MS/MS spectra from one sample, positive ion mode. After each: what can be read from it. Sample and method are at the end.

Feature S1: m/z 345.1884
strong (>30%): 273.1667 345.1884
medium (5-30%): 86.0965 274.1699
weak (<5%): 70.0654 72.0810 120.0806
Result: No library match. No confident formula. Fragments with one fitting formula: 86.0965 C5H12N+, 70.0654 C4H8N+. Eluted at 178 s.

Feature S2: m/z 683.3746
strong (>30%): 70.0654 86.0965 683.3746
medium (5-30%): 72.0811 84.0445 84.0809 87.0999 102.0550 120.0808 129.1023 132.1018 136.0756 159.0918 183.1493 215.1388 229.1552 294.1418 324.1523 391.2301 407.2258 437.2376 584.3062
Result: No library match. Formula candidates: C34H55N2O12+, score 0.14. Fragments with one fitting formula: 159.0918 C10H11N2+, 102.0550 C4H8NO2+, 86.0965 C5H12N+, 84.0809 C5H10N+, 84.0445 C4H6NO+, 72.0811 C4H10N+, 70.0654 C4H8N+. Eluted at 178 s.

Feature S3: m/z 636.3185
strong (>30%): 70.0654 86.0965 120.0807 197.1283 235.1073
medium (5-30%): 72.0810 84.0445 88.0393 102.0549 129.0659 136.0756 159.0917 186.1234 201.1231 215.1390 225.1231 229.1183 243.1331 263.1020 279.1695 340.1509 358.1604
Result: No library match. No confident formula. Fragments with one fitting formula: 159.0917 C10H11N2+, 129.0659 C5H9N2O2+, 102.0549 C4H8NO2+, 88.0393 C3H6NO2+, 86.0965 C5H12N+, 84.0445 C4H6NO+, 72.0810 C4H10N+, 70.0654 C4H8N+. Eluted at 180 s.

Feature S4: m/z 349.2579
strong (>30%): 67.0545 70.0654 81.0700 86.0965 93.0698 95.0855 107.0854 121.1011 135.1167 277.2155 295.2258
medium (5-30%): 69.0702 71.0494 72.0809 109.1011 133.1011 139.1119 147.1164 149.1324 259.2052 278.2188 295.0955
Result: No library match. No confident formula. Precursor loses 3 H2O to 295.2258. Fragments with one fitting formula: 149.1324 C11H17+, 147.1164 C11H15+, 139.1119 C9H15O+, 135.1167 C10H15+, 133.1011 C10H13+, 121.1011 C9H13+, 109.1011 C8H13+, 107.0854 C8H11+, 95.0855 C7H11+, 93.0698 C7H9+, 86.0965 C5H12N+, 81.0700 C6H9+, 72.0809 C4H10N+, 71.0494 C4H7O+, 70.0654 C4H8N+, 69.0702 C5H9+, 67.0545 C5H7+. Eluted at 182 s.

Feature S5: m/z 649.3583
strong (>30%): 70.0654 [C4H8N+] 86.0965 [C5H12N+] 120.0808
medium (5-30%): 72.0811 [C4H10N+] 84.0445 [C4H6NO+] 102.0550 [C4H8NO2+] 110.0713 [C5H8N3+] 121.0844 129.1022 132.1019 [C6H14NO2+] 136.0758 143.1180 [C7H15N2O+] 157.1336 [C8H17N2O+] 159.0917 [C10H11N2+] 187.0714 [C7H11N2O4+] 191.1178 [C11H15N2O+] 201.1234 [C9H17N2O3+] 215.1390 [C10H19N2O3+] 219.1127 [C12H15N2O2+] 229.1544 [C11H21N2O3+] 259.1805 [C16H23N2O+] 300.1560 [C13H22N3O5+]
Result: Tentative composition C31H49N6O9+. A better scan would help confirm this. Eluted at 178 s.

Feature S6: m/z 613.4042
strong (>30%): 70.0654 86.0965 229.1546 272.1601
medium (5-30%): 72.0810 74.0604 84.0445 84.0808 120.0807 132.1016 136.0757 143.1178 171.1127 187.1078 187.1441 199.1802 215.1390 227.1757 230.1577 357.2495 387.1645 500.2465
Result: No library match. Formula candidates: C32H57N2O9+, score 0.34. Fragments with one fitting formula: 143.1178 C7H15N2O+, 86.0965 C5H12N+, 84.0808 C5H10N+, 84.0445 C4H6NO+, 74.0604 C3H8NO+, 72.0810 C4H10N+, 70.0654 C4H8N+. Eluted at 181 s.

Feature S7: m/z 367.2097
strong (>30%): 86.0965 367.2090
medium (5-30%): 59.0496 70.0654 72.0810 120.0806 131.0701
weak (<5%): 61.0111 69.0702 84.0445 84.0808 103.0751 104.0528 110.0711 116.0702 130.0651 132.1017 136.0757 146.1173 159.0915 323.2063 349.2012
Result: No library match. No confident formula. Fragments with one fitting formula: 159.0915 C10H11N2+, 130.0651 C9H8N+, 116.0702 C5H10NO2+, 86.0965 C5H12N+, 84.0808 C5H10N+, 84.0445 C4H6NO+, 72.0810 C4H10N+, 70.0654 C4H8N+, 69.0702 C5H9+, 59.0496 C3H7O+. Eluted at 179 s.

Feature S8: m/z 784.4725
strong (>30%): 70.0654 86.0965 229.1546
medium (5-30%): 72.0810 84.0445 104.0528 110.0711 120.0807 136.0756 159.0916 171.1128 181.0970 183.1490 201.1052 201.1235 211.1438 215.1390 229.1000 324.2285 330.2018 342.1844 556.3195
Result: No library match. No confident formula. Fragments with one fitting formula: 171.1128 C8H15N2O2+, 159.0916 C10H11N2+, 110.0711 C5H8N3+, 86.0965 C5H12N+, 84.0445 C4H6NO+, 72.0810 C4H10N+, 70.0654 C4H8N+. Eluted at 183 s.

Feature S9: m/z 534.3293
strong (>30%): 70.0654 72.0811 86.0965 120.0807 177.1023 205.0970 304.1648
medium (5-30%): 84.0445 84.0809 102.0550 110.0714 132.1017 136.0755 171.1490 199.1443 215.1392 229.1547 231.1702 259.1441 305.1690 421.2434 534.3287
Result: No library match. No confident formula. Fragments with one fitting formula: 102.0550 C4H8NO2+, 86.0965 C5H12N+, 84.0809 C5H10N+, 84.0445 C4H6NO+, 72.0811 C4H10N+, 70.0654 C4H8N+. Eluted at 178 s.

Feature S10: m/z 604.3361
strong (>30%): 70.0654 [C4H8N+] 86.0965 [C5H12N+] 120.0807 229.1546 [C11H21N2O3+]
medium (5-30%): 72.0810 [C4H10N+] 104.0527 136.0755 159.0917 [C10H11N2+] 183.1490 [C10H19N2O+] 186.1235 [C8H16N3O2+] 200.1395 [C9H18N3O2+] 201.1229 [C9H17N2O3+] 214.1184 [C9H16N3O3+] 228.1340 [C10H18N3O3+] 229.1204 [C13H15N3O+•] 230.1578 263.1387 [C14H19N2O3+] 376.2242
weak (<5%): 84.0445 [C4H6NO+] 87.0998 116.0706 [C5H10NO2+] 183.1129 [C9H15N2O2+]
Result: C30H46N5O8+; most likely C30H45N5O8 as [M+H]+. No structure assigned. A better scan would help confirm this. Eluted at 185 s.

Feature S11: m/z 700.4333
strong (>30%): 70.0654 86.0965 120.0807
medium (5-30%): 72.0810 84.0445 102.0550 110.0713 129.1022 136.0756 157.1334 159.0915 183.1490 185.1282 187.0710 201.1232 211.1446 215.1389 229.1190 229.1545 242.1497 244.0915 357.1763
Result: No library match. No confident formula. Fragments with one fitting formula: 159.0915 C10H11N2+, 102.0550 C4H8NO2+, 86.0965 C5H12N+, 84.0445 C4H6NO+, 72.0810 C4H10N+, 70.0654 C4H8N+. Eluted at 183 s.

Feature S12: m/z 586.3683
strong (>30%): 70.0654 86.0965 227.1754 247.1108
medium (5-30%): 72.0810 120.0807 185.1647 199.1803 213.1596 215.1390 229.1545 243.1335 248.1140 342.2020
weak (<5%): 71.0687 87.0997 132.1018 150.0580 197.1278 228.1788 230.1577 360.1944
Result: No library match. Formula candidates: C29H52N3O9+, score 0.23. Fragments with one fitting formula: 86.0965 C5H12N+, 72.0810 C4H10N+, 70.0654 C4H8N+. Eluted at 180 s.

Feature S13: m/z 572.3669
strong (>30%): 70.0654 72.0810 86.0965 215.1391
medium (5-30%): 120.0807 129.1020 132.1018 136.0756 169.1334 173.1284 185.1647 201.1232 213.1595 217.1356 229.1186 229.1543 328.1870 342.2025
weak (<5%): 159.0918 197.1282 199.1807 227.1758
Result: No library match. No confident formula. Fragments with one fitting formula: 86.0965 C5H12N+, 72.0810 C4H10N+, 70.0654 C4H8N+. Eluted at 179 s.

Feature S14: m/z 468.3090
strong (>30%): 86.0965 [C5H12N+] 110.0712 [C5H8N3+] 156.0768 [C6H10N3O2+] 468.3066 [C24H42N3O6+ precursor]
medium (5-30%): 70.0654 [C4H8N+] 72.0811 [C4H10N+] 84.0810 [C5H10N+] 120.0808 157.0800
weak (<5%): 69.0702 71.0857 84.0446 [C4H6NO+] 95.0601 99.0803 102.0550 116.0704 [C5H10NO2+] 125.0960 129.1018 132.1016 [C6H14NO2+] 136.0756 215.1395 229.1546
Result: Tentative composition C24H42N3O6+. A better scan would help confirm this. Eluted at 183 s.

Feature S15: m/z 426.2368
strong (>30%): 86.0965 [C5H12N+] 120.0807 233.1646 [C14H21N2O+]
medium (5-30%): 70.0654 [C4H8N+] 72.0810 [C4H10N+] 121.0840 261.1591 [C15H21N2O2+] 267.1489 [C17H19N2O+]
weak (<5%): 87.0999 132.1018 [C6H14NO2+] 166.0864 234.1687 262.1624 279.1695 295.1429
Result: [M+H]+ of C24H31N3O4; a weak lead is Leu-Phe-Phe, CC(C)CC(N)C(=O)NC(Cc1ccccc1)C(=O)NC(Cc1ccccc1)C(=O)O or something close to it. Likely class: Polypeptides. Eluted at 181 s.
Structure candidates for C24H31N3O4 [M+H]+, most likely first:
- Phe-Leu-Phe, CC(C)CC(NC(=O)C(N)Cc1ccccc1)C(=O)NC(Cc1ccccc1)C(=O)O 0.25
- Leu-Phe-Phe, CC(C)CC(N)C(=O)NC(Cc1ccccc1)C(=O)NC(Cc1ccccc1)C(=O)O 0.14
- Phe-Phe-Leu, CC(C)CC(NC(=O)C(Cc1ccccc1)NC(=O)C(N)Cc1ccccc1)C(=O)O 0.04
- Phe-Ile-Phe, CCC(C)C(NC(=O)C(N)Cc1ccccc1)C(=O)NC(Cc1ccccc1)C(=O)O 0.03
- other 0.54

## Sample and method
Sample origin: Mus musculus
MS platform: Q Exactive
Strain: C57BL/6N
Material: feces
Method: C18 UHPLC, Q Exactive, positive mode
Title: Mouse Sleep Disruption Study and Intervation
